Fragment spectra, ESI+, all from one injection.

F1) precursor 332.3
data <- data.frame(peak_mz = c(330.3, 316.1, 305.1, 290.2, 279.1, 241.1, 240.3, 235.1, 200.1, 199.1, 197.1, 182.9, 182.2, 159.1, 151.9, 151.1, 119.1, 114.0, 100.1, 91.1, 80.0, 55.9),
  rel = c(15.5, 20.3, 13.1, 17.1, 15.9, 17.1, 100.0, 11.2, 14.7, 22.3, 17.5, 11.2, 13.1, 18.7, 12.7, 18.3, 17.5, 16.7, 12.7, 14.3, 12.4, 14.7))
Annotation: Best ion formula, uncertain: C23H42N+. This scan alone may not settle the call. It comes off at 543 s.

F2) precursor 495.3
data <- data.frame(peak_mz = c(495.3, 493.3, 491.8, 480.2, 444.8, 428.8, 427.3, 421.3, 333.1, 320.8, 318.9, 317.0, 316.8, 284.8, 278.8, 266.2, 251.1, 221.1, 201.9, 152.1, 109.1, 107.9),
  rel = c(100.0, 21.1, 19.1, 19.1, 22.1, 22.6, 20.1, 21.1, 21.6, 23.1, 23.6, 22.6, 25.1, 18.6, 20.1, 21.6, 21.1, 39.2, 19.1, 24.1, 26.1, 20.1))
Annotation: Best ion formula, uncertain: C29H45NaO3P+. Another ion of the same compound would help confirm this. It comes off at 481 s.

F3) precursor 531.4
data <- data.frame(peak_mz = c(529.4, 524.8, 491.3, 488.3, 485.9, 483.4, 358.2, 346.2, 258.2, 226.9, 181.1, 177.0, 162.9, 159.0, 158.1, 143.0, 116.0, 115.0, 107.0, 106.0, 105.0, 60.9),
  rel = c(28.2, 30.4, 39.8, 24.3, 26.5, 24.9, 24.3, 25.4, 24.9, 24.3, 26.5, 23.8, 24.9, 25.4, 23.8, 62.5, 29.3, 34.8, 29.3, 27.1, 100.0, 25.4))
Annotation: Best ion formula, uncertain: C30H59O5S+. This scan alone may not settle the call. It comes off at 545 s.

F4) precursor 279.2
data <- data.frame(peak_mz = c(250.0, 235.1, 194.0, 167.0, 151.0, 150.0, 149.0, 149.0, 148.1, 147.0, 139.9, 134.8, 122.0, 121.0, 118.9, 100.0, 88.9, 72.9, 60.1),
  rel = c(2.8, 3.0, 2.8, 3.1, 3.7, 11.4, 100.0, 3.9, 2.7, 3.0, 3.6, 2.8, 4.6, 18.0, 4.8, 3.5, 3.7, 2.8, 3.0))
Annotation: C16H23O4+; most likely C16H22O4 as [M+H]+. No structure assigned. This scan alone may not settle the call. It comes off at 368 s.
Chance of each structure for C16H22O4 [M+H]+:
  0.21 Dibutyl phthalate, CCCCOC(=O)c1ccccc1C(=O)OCCCC
  0.03 Diisobutyl phthalate, CC(C)COC(=O)c1ccccc1C(=O)OCC(C)C
  0.03 Butyl isobutyl phthalate, CCCCOC(=O)c1ccccc1C(=O)OCC(C)C
  0.73 something else

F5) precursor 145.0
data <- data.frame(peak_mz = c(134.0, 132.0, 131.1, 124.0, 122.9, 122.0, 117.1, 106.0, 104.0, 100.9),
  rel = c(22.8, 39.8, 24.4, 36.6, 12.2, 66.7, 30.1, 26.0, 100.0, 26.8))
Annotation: Likely inorganic or metal-containing ion. It comes off at 468 s.

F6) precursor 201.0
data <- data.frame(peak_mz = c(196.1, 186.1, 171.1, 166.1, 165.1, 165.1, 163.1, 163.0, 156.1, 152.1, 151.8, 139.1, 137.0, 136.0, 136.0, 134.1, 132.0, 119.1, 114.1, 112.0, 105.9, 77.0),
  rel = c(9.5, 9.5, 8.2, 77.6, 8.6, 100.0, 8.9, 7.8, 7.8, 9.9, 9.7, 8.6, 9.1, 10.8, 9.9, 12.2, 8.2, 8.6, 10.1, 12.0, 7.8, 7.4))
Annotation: Best ion formula, uncertain: C13H10Cl+. Possibly formed in the source. It comes off at 227 s.

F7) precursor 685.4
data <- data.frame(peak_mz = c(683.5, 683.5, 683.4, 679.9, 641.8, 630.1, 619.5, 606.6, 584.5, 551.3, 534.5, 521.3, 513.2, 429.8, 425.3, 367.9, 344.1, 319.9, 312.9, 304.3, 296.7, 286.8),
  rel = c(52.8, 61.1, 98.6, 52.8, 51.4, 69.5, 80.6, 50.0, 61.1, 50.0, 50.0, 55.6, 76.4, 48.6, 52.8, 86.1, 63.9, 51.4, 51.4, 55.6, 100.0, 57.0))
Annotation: Best ion formula, uncertain: C42H63NaO4P+. Another ion of the same compound would help confirm this. It comes off at 394 s.

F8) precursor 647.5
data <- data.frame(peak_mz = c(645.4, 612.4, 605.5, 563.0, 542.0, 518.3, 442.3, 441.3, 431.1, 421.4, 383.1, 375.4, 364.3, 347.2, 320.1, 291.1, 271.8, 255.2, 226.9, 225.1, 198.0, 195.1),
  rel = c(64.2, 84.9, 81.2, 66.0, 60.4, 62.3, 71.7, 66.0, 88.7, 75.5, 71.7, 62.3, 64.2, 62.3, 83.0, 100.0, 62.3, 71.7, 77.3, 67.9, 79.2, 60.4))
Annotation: Best ion formula, uncertain: C42H64O3P+. This scan alone may not settle the call. It comes off at 470 s.

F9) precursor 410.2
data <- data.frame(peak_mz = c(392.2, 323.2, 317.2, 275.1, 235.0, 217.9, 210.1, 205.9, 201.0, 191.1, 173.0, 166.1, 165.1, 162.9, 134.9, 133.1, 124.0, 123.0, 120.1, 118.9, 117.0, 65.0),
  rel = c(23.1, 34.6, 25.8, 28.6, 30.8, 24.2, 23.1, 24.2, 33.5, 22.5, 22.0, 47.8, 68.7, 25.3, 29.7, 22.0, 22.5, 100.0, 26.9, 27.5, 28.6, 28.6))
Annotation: Tentatively Trifluperidol, O=C(CCCN1CCC(O)(c2cccc(C(F)(F)F)c2)CC1)c1ccc(F)cc1 (C22H23F4NO2, [M+H]+). It comes off at 254 s.

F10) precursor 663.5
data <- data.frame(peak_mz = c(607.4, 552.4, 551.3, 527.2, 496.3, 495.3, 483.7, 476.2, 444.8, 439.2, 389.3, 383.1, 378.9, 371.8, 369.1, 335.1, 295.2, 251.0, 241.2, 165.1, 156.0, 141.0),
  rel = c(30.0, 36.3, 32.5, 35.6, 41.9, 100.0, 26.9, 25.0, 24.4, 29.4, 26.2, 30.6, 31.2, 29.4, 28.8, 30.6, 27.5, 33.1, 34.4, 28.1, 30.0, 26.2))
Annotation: Best ion formula, uncertain: C42H64O4P+. This scan alone may not settle the call. It comes off at 366 s.

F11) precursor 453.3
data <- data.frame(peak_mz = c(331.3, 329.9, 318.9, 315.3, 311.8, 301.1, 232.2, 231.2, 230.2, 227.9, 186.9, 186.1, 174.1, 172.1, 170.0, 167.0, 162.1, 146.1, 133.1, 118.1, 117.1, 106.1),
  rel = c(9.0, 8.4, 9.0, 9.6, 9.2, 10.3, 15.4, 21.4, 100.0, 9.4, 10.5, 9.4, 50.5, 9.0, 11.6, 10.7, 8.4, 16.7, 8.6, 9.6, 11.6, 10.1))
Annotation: Tentatively Repaglinide, CCOc1cc(CC(=O)NC(CC(C)C)c2ccccc2N2CCCCC2)ccc1C(=O)O (C27H36N2O4, [M+H]+). It comes off at 271 s.
Chance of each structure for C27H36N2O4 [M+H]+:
  0.56 Repaglinide, CCOc1cc(CC(=O)NC(CC(C)C)c2ccccc2N2CCCCC2)ccc1C(=O)O
  0.44 something else

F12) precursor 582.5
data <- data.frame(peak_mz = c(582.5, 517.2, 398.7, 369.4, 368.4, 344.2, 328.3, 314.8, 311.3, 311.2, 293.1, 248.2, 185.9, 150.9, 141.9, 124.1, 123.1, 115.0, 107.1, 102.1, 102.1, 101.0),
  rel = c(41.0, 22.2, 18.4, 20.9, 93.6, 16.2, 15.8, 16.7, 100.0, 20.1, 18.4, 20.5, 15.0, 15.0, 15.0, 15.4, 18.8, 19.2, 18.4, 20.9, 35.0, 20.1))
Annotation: Best ion formula, uncertain: C34H64NO6+. This scan alone may not settle the call. It comes off at 408 s.

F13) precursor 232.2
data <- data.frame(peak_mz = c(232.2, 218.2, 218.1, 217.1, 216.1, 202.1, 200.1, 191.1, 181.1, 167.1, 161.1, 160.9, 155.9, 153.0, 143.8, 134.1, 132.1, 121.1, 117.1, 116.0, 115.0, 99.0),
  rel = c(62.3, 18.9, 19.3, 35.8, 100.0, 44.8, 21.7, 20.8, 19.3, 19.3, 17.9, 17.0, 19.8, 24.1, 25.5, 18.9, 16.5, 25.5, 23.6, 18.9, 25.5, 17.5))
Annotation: Best ion formula, uncertain: C15H22NO+. It comes off at 380 s.

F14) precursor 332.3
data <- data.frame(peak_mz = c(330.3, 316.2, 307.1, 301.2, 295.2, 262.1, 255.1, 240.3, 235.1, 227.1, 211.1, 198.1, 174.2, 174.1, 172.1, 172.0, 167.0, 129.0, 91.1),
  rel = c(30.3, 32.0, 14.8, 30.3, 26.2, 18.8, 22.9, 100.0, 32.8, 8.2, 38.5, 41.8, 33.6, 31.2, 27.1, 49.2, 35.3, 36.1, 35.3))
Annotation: Best ion formula, uncertain: C23H42N+. This scan alone may not settle the call. It comes off at 516 s.

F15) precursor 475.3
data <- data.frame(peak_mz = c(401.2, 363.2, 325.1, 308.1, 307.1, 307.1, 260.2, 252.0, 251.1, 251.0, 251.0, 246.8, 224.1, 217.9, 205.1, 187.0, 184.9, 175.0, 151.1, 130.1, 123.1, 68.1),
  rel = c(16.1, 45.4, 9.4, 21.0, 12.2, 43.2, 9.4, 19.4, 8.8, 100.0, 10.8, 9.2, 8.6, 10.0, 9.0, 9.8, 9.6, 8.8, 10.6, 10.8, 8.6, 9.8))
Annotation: Tentatively bis(2,4-ditert-butylphenyl) hydrogen phosphate, CC(C)(C)c1ccc(OP(=O)(O)Oc2ccc(C(C)(C)C)cc2C(C)(C)C)c(C(C)(C)C)c1 (C28H43O4P, [M+H]+). This scan alone may not settle the call. It comes off at 453 s.
Chance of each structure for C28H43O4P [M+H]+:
  0.54 bis(2,4-ditert-butylphenyl) hydrogen phosphate, CC(C)(C)c1ccc(OP(=O)(O)Oc2ccc(C(C)(C)C)cc2C(C)(C)C)c(C(C)(C)C)c1
  0.46 something else

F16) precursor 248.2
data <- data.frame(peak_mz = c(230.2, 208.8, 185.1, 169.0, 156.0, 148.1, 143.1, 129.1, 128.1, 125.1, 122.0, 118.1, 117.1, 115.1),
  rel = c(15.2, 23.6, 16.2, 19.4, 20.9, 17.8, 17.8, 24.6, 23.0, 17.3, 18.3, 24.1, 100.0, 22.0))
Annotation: Best ion formula, uncertain: C16H26NO+. This scan alone may not settle the call. It comes off at 207 s.

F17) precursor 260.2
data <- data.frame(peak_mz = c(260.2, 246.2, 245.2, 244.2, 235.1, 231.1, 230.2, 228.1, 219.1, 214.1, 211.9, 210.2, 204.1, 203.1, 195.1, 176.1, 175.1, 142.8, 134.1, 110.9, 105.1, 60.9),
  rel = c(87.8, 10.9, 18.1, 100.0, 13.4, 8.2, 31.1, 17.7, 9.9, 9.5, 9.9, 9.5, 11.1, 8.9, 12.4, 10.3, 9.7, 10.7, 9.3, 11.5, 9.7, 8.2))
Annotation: Best ion formula, uncertain: C17H26NO+. This scan alone may not settle the call. It comes off at 405 s.

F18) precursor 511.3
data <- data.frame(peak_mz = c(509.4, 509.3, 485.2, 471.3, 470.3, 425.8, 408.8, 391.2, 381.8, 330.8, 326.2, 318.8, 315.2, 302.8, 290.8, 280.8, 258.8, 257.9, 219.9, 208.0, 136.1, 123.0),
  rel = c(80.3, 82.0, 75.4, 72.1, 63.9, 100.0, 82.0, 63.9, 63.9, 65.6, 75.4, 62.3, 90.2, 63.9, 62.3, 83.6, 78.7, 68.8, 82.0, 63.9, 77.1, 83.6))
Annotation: Ion formula C29H45NaO4P+; adduct and structure open. Another ion of the same compound would help confirm this. It comes off at 487 s.

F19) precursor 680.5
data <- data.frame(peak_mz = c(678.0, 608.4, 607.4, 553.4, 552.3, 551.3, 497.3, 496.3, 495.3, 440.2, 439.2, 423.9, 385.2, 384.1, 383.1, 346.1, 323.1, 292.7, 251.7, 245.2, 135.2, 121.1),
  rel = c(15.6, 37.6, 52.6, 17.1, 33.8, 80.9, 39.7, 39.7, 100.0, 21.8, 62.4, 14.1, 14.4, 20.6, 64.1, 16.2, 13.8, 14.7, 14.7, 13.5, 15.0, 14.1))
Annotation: Best ion formula, uncertain: C42H67NO4P+. This scan alone may not settle the call. It comes off at 546 s.

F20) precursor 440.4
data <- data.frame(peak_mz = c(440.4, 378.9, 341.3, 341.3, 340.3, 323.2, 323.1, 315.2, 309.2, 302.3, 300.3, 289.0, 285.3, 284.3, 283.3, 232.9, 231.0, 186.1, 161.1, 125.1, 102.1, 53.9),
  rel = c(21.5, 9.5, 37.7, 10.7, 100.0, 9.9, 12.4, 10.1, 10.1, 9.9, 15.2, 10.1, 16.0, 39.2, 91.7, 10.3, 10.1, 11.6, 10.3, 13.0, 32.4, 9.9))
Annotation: C27H54NO3+; most likely C27H53NO3 as [M+H]+. No structure assigned. This scan alone may not settle the call. It comes off at 360 s.
Chance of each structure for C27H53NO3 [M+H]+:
  0.15 CCCCCCCCCCCCCCCC(=O)OCCN1C(C)(C)CC(O)CC1(C)C (in silico)
  0.85 something else

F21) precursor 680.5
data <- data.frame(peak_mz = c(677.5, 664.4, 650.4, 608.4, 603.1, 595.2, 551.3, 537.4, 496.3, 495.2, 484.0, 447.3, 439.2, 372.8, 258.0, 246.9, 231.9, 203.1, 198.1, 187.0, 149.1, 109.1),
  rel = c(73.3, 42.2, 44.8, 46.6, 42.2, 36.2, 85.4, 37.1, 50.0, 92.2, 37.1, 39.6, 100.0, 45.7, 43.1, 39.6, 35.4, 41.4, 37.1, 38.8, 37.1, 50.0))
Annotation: Best ion formula, uncertain: C42H67NO4P+. Another ion of the same compound would help confirm this. It comes off at 398 s.

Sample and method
Mass spectrometer: maXis
Run details: extract: methanol; run type: standard; dose: 10 µM
Data set: NIH Pharmacologically Active Library
Accession: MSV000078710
